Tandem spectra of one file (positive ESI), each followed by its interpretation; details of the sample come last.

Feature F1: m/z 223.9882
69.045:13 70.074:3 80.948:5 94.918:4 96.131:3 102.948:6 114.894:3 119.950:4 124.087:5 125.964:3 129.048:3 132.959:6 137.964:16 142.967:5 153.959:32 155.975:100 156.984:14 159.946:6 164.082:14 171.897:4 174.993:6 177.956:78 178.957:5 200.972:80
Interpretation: Likely inorganic or metal-containing ion. RT = 11.7 min

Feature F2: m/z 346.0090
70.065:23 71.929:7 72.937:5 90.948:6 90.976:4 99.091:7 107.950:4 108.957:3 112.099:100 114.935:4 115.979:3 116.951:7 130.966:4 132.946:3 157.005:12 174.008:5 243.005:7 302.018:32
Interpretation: Reads as iron adduct ion (FeC10H14N2O8+). A better scan would help confirm this. RT = 11.8 min

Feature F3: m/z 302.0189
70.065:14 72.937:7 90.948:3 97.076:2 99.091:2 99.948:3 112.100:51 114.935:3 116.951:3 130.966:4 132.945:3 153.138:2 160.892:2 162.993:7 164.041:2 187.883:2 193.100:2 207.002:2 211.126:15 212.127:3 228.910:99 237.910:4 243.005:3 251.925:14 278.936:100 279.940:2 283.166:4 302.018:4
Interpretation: Likely inorganic or metal-containing ion. A better scan would help confirm this. RT = 11.8 min

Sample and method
Sample origin: Rattus norvegicus
MS platform: Q Exactive
Preparation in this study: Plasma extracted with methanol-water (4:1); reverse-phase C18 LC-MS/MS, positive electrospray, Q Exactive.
Sample metadata: material: blood plasma; method: C18 reverse phase, positive mode, Q Exactive; extract: methanol-water (4:1); strain: Sprague-Dawley; time: day 60; treatment: control diet; latitude and longitude as deposited: 40.10 N, 102.50 W; light cycle: circadian disruption
Project: ONR Primary - Rat - plasma
